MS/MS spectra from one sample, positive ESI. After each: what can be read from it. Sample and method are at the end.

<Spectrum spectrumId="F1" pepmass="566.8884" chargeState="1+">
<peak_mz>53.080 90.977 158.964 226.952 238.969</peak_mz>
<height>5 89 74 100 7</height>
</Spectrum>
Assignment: Likely inorganic or metal-containing ion. Estimated probability 0.80. It comes off at 8.0 min.

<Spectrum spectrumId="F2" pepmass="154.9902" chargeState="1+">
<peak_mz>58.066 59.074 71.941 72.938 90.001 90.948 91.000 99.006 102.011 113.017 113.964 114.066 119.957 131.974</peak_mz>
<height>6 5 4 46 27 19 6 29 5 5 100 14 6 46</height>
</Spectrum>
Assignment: Probably not a sample metabolite as such: iron adduct ion, FeC4H7N2O+. Estimated probability 0.91. It comes off at 8.0 min.

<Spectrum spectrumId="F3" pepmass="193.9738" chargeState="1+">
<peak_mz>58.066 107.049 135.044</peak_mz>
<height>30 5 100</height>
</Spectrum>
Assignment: Likely inorganic or metal-containing ion. A better scan would help confirm this. Estimated probability 0.78. It comes off at 7.8 min.

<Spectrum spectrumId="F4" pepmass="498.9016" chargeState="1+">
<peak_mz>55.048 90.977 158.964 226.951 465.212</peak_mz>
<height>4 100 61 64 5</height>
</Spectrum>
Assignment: Probably not a sample metabolite as such: salt cluster ion, C7H3O10F6Na6+. Estimated probability 0.96. It comes off at 7.8 min.

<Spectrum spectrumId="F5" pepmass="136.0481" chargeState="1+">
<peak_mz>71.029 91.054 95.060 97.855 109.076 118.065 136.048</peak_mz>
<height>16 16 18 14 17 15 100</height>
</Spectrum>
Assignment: Best ion formula, uncertain: C4H7N3NaO+. Another ion of the same compound would help confirm this. It comes off at 7.6 min.

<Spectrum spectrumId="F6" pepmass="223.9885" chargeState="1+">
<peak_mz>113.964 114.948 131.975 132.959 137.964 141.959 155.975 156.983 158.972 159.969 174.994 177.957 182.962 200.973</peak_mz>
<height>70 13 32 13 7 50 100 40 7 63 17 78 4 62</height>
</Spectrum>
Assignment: Likely inorganic or metal-containing ion. Estimated probability 0.80. It comes off at 8.0 min.

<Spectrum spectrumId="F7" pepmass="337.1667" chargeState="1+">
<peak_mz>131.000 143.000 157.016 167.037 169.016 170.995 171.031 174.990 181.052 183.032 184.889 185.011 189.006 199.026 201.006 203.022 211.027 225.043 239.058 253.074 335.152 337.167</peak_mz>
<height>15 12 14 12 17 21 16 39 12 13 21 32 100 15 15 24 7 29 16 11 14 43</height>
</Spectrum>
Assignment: Likely metal adduct ion. Estimated probability 0.88. It comes off at 7.9 min.

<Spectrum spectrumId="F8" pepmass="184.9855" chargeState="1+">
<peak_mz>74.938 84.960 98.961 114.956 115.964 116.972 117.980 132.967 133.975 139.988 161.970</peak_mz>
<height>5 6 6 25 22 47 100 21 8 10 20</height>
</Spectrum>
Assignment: Likely inorganic or metal-containing ion. Estimated probability 0.80. It comes off at 7.7 min.

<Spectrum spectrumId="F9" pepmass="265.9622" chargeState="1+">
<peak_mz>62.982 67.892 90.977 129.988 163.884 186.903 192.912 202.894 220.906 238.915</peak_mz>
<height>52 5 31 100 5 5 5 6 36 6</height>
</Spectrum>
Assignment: Likely inorganic or metal-containing ion. Estimated probability 0.80. It comes off at 7.9 min.

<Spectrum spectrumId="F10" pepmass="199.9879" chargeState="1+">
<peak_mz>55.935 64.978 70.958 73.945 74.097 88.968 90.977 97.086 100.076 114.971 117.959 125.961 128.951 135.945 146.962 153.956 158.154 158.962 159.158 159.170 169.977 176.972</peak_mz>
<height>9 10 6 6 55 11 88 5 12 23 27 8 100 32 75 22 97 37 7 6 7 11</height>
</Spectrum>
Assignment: Likely inorganic or metal-containing ion. Estimated probability 0.80. It comes off at 7.9 min.

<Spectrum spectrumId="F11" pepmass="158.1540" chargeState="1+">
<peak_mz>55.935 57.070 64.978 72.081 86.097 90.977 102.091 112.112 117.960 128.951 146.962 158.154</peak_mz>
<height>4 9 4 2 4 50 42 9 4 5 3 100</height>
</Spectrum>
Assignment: Ion C9H20NO+, likely [M+H]+ of C9H19NO; structure open. Estimated probability 0.90. It comes off at 7.7 min.
Assigned peaks: 57.070: C4H9+; 72.081: C4H10N+ (loss of C5H10O); 86.097: C5H12N+ (loss of C4H8O); 102.091: C5H12NO+ (loss of C4H8); 112.112: C7H14N+ (loss of C2H6O); 158.154: C9H20NO+ precursor

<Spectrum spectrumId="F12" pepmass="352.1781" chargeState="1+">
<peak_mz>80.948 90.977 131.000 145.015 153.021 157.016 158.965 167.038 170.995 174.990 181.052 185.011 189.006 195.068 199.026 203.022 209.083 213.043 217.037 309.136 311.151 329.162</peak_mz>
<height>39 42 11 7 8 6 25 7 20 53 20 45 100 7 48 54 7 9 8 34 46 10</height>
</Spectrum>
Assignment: Likely metal adduct ion. Estimated probability 0.76. It comes off at 7.7 min.

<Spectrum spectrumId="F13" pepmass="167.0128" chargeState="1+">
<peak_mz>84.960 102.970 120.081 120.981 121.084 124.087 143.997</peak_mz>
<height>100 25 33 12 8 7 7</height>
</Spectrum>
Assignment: Probably not a sample metabolite as such: calcium adduct ion, CaC5H7N2O2+. Estimated probability 0.86. It comes off at 8.0 min.

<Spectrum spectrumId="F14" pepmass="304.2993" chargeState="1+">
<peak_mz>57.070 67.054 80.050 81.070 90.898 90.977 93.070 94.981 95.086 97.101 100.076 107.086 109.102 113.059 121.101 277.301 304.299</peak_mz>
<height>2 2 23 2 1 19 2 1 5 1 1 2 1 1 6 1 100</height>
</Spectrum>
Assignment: Likely Cetylpyridinium, CCCCCCCCCCCCCCCC[n+]1ccccc1 or a close isomer (C21H38N, [M]+). Class: Pyridines and derivatives. A better scan would help confirm this. Estimated probability 0.82. It comes off at 7.8 min.
Assigned peaks: 57.070: C4H9+; 67.054: C5H7+; 80.050: C5H6N+; 81.070: C6H9+; 93.070: C7H9+; 95.086: C7H11+; 97.101: C7H13+; 107.086: C8H11+; 109.102: C8H13+; 121.101: C9H13+; 304.299: C21H38N+ precursor
Ranked candidates for C21H38N [M]+: Cetylpyridinium, CCCCCCCCCCCCCCCC[n+]1ccccc1 0.82; none of these 0.18

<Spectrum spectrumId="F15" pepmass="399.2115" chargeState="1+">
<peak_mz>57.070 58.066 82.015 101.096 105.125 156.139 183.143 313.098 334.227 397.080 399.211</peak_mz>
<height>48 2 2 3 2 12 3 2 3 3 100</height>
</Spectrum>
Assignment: By mass alone: 156.139 C9H18NO+, 101.096 C6H13O+, 57.070 C4H9+. No formula scored well. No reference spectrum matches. It comes off at 8.1 min.

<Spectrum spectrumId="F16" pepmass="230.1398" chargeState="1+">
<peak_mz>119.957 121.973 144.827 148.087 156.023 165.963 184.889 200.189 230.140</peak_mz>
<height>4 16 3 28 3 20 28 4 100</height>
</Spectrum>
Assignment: Best ion formula, uncertain: C12H16N5+. Another ion of the same compound would help confirm this. It comes off at 7.8 min.

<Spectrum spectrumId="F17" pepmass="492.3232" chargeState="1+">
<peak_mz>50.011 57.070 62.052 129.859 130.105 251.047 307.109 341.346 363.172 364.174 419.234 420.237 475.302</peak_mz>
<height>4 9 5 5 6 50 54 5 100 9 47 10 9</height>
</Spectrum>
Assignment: Tentatively bis(2,4-ditert-butylphenyl) hydrogen phosphate, CC(C)(C)c1ccc(OP(=O)(O)Oc2ccc(C(C)(C)C)cc2C(C)(C)C)c(C(C)(C)C)c1 (C28H43O4P, [M+NH4]+). Class: Organic phosphoric acids and derivatives. Estimated probability 0.64. It comes off at 7.9 min.
Assigned peaks: 57.070: C4H9+; 251.047: C12H12O4P+; 307.109: C16H20O4P+; 363.172: C20H28O4P+; 419.234: C24H36O4P+ (loss of C4H11N)
Ranked candidates for C28H43O4P [M+NH4]+: bis(2,4-ditert-butylphenyl) hydrogen phosphate, CC(C)(C)c1ccc(OP(=O)(O)Oc2ccc(C(C)(C)C)cc2C(C)(C)C)c(C(C)(C)C)c1 0.64; bis(2,6-ditert-butylphenyl) hydrogen phosphate, CC(C)(C)c1cccc(C(C)(C)C)c1OP(=O)(O)Oc1c(C(C)(C)C)cccc1C(C)(C)C 0.04; bis(3,5-ditert-butylphenyl) hydrogen phosphate, CC(C)(C)c1cc(OP(=O)(O)Oc2cc(C(C)(C)C)cc(C(C)(C)C)c2)cc(C(C)(C)C)c1 0.03; none of these 0.29

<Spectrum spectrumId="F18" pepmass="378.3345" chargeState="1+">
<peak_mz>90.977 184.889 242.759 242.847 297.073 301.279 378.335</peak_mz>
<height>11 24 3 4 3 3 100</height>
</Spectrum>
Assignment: The ion is C22H45NNaO2+. Another ion of the same compound would help confirm this. It comes off at 7.7 min.

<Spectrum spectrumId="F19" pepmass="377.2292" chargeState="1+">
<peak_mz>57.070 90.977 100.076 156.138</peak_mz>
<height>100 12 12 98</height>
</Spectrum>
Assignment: By mass alone: 156.138 C9H18NO+, 100.076 C5H10NO+, 57.070 C4H9+. Ranked ion formulas (unconfirmed): C17H33N2O7+ 0.10. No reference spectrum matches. It comes off at 8.1 min.

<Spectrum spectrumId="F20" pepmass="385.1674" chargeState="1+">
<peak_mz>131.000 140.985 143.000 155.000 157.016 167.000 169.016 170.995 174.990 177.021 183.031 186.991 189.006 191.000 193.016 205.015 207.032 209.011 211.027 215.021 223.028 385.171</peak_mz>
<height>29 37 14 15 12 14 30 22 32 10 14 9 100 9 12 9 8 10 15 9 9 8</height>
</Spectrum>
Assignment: Probably not a sample metabolite as such: nickel adduct ion, NiC14H35N2O4S+. Estimated probability 0.56. It comes off at 7.7 min.

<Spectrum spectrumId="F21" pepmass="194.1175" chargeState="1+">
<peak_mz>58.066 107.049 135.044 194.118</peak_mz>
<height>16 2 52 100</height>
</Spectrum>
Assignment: Tentatively (4-carboxyphenyl)methyl-trimethylazanium, C[N+](C)(C)Cc1ccc(C(=O)O)cc1 (C11H16NO2, [M]+). Estimated probability 0.58. It comes off at 7.8 min.
Assigned peaks: 58.066: C3H8N+; 107.049: C7H7O+ (loss of C4H9NO); 135.044: C8H7O2+ (loss of C3H9N); 194.118: C11H16NO2+ precursor
Ranked candidates for C11H16NO2 [M]+: (4-carboxyphenyl)methyl-trimethylazanium, C[N+](C)(C)Cc1ccc(C(=O)O)cc1 0.58; (3-carboxyphenyl)methyl-trimethylazanium, C[N+](C)(C)Cc1cccc(C(=O)O)c1 0.06; none of these 0.36

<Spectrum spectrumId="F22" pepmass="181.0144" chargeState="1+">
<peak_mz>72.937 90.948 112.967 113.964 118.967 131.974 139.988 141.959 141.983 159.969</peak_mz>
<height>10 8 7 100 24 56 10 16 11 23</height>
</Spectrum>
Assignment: Likely inorganic or metal-containing ion. Estimated probability 0.80. It comes off at 8.1 min.
